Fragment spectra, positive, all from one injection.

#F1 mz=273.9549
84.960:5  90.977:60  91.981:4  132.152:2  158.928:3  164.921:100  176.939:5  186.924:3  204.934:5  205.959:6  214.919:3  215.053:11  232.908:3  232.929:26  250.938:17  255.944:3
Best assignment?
Likely inorganic or metal-containing ion. (p = 0.80). RT 0.6 min.

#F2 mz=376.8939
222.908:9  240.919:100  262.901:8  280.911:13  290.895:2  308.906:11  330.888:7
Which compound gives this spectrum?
Likely inorganic or metal-containing ion. (p = 0.80). RT 0.7 min.

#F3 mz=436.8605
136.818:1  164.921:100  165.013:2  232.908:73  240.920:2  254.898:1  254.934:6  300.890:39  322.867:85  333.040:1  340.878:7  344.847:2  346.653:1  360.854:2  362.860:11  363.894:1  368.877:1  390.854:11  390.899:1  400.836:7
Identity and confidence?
Likely inorganic or metal-containing ion. (p = 0.80). RT 0.7 min.

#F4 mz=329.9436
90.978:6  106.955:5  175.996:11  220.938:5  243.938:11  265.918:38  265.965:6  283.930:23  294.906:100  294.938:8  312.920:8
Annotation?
Likely inorganic or metal-containing ion. (p = 0.80). RT 0.8 min.

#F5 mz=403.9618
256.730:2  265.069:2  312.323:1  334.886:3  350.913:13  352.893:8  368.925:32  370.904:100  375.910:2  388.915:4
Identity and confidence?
Likely inorganic or metal-containing ion. (p = 0.80). RT 1.0 min.

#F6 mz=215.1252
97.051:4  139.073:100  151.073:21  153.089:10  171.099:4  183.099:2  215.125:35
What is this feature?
[M+H]+ of C7H14N6O2; a weak lead is 2-N,4-N-bis(methoxymethyl)-1,3,5-triazine-2,4,6-triamine, COCNc1nc(N)nc(NCOC)n1 or something close to it. (p = 0.51). RT 1.7 min.
Structure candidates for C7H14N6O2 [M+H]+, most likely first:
- 2-N,2-N-bis(methoxymethyl)-1,3,5-triazine-2,4,6-triamine, COCN(COC)c1nc(N)nc(N)n1, p=30%
- 2-N,4-N-bis(methoxymethyl)-1,3,5-triazine-2,4,6-triamine, COCNc1nc(N)nc(NCOC)n1, p=30%
- other, p=40%

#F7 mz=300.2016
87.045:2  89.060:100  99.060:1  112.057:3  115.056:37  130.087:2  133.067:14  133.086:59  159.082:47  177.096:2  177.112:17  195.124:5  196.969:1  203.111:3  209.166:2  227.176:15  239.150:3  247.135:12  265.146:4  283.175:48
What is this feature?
[M+NH4]+ of C12H26O7, probably Hexaethylene glycol, OCCOCCOCCOCCOCCOCCO. (p = 0.89). RT 2.4 min.
Fragment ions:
- 89.060: C4H9O2+
- 133.086: C6H13O3+
- 195.124: C8H19O5+
- 283.175: C12H27O7+ (loss of NH3)
Structure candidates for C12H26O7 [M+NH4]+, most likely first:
- Hexaethylene glycol, OCCOCCOCCOCCOCCOCCO, p=89%
- other, p=11%

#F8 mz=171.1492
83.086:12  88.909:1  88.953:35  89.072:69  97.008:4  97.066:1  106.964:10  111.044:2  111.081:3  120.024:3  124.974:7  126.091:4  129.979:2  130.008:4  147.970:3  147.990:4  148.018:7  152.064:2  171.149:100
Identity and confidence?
Likely formula C9H18N2O ([M+H]+, ion C9H19N2O+). (p = 0.82). RT 2.4 min.
Fragment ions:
- 83.086: C6H11+ (loss of C3H8N2O)
- 89.072: C3H9N2O+ (loss of C6H10)
- 111.081: C7H11O+ (loss of C2H8N2)
- 126.091: C7H12NO+ (loss of C2H7N)
- 171.149: C9H19N2O+ precursor

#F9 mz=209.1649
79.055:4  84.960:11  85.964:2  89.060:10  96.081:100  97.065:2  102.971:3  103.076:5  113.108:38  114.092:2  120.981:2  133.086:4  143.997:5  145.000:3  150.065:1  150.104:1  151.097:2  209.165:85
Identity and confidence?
Best ion formula, uncertain: C12H21N2O+. (p = 0.82). RT 2.4 min.
Fragment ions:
- 96.081: C6H10N+
- 113.108: C6H13N2+ (loss of C6H8O)
- 209.165: C12H21N2O+ precursor

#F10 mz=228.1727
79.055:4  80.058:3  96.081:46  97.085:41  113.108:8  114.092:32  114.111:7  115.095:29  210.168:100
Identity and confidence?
Small ions: 114.092 C6H12NO+, 113.108 C6H13N2+, 96.081 C6H10N+. No confident formula. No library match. RT 2.5 min.

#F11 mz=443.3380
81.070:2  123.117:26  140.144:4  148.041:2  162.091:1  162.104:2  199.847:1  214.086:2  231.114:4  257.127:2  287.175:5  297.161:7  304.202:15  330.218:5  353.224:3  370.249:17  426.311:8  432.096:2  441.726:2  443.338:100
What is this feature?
Likely CC1(C)CC(NC(=O)c2cccc(C(=O)NC3CC(C)(C)NC(C)(C)C3)c2)CC(C)(C)N1 or a close isomer (C26H42N4O2, [M+H]+). (p = 0.73). RT 3.3 min.
Fragment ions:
- 81.070: C6H9+
- 123.117: C9H15+
- 140.144: C9H18N+
- 148.041: C8H6NO2+
- 231.114: C13H15N2O2+
- 304.202: C17H26N3O2+
- 330.218: C19H28N3O2+
- 370.249: C22H32N3O2+ (loss of C4H11N)
- 443.338: C26H43N4O2+ precursor
Structure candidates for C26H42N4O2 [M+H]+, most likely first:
- CC1(C)CC(NC(=O)c2cccc(C(=O)NC3CC(C)(C)NC(C)(C)C3)c2)CC(C)(C)N1, p=35%
- CC1(C)CC(NC(=O)c2ccc(C(=O)NC3CC(C)(C)NC(C)(C)C3)cc2)CC(C)(C)N1, p=25%
- other, p=40%

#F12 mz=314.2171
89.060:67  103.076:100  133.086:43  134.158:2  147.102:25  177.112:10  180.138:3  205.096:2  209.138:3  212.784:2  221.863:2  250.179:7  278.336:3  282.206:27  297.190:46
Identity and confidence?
[M+NH4]+ of C13H28O7, probably hexaethylene glycol monomethyl ether, COCCOCCOCCOCCOCCOCCO. (p = 0.80). RT 3.6 min.
Fragment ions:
- 89.060: C4H9O2+
- 103.076: C5H11O2+
- 133.086: C6H13O3+
- 147.102: C7H15O3+
Structure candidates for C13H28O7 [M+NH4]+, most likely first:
- hexaethylene glycol monomethyl ether, COCCOCCOCCOCCOCCOCCO, p=80%
- other, p=20%

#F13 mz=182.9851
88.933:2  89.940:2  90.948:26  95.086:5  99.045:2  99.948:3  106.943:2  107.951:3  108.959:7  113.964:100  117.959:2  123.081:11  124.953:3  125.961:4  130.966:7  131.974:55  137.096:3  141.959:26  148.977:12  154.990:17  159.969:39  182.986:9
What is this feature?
Likely inorganic or metal-containing ion. (p = 0.80). RT 3.6 min.

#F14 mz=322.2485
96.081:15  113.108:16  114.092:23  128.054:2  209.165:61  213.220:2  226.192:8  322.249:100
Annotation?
Best ion formula, uncertain: C18H32N3O2+. (p = 0.83). RT 3.7 min.
Fragment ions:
- 96.081: C6H10N+
- 113.108: C6H13N2+
- 114.092: C6H12NO+
- 209.165: C12H21N2O+
- 226.192: C12H24N3O+ (loss of C6H8O)
- 322.249: C18H32N3O2+ precursor

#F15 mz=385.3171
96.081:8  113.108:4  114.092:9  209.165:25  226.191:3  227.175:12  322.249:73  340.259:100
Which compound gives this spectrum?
Mass differences fit C2H7N to 340.259. Ranked ion formulas (unconfirmed): C20H41N4O3+, score 0.74. If right, neutral C20H40N4O3, [M+H]+. Assuming C20H41N4O3+: fragments: 340.259 C18H34N3O3+, 322.249 C18H32N3O2+, 227.175 C12H23N2O2+, 209.165 C12H21N2O+, 114.092 C6H12NO+, 96.081 C6H10N+. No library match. RT 3.7 min.

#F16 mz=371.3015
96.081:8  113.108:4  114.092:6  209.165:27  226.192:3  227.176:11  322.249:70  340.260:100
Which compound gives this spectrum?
Mass differences fit CH5N to 340.260. Ranked ion formulas (unconfirmed): C19H39N4O3+, score 0.76. If right, neutral C19H38N4O3, [M+H]+. Assuming C19H39N4O3+: fragment formulas: 340.260 C18H34N3O3+, 322.249 C18H32N3O2+, 227.176 C12H23N2O2+, 209.165 C12H21N2O+, 114.092 C6H12NO+, 96.081 C6H10N+. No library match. RT 3.7 min.

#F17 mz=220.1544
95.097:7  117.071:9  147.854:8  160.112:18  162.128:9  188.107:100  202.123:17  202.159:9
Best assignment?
No confident formula. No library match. RT 4.1 min.

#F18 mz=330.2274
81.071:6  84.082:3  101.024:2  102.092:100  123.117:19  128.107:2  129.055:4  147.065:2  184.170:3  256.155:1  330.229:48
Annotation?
Likely formula C17H31NO5 ([M+H]+, ion C17H32NO5+). Class: Fatty Acyls. (p = 0.90). RT 4.2 min.
Fragment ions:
- 81.071: C6H9+
- 102.092: C5H12NO+
- 123.117: C9H15+
- 330.229: C17H32NO5+ precursor
Structure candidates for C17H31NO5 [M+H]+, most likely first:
- CCOC(=O)CCC(=O)OC1CC(C)(C)N(CCO)C(C)(C)C1 (in silico), p=20%
- CCOC(=O)CCC(=O)OC(C)N1C(C)(C)CC(O)CC1(C)C, p=3%
- other, p=77%

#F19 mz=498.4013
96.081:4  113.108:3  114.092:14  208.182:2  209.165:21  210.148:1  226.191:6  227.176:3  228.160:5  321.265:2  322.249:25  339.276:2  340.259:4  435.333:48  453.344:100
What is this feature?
Mass differences fit C2H7N to 453.344. Small ions: 114.092 C6H12NO+. No confident formula. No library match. RT 4.3 min.

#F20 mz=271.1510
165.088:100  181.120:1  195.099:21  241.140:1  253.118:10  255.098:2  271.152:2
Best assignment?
No confident formula. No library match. RT 4.4 min.

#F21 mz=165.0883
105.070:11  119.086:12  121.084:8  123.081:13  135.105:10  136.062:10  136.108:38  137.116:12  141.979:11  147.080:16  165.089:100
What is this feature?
Small ions: 136.062 C5H6N5+, 123.081 C8H11O+. Often a marker: 136.062 (protonated adenine); isomers are possible. No confident formula. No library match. RT 4.4 min.

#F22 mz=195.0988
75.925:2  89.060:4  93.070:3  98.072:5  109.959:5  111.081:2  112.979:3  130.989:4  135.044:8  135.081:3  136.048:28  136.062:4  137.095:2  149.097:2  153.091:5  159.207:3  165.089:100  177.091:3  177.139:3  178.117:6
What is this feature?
Mass differences fit CH2O to 165.089. Small ions: 153.091 C9H13O2+. No confident formula. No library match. RT 4.4 min.

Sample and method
Source given for the study: environmental samples
MS platform: Q Exactive
Sample metadata: setting: surface seawater, pier; method: acidic mobile phase; material: seawater dissolved organic matter
Title: 2D-DOM I
Keywords: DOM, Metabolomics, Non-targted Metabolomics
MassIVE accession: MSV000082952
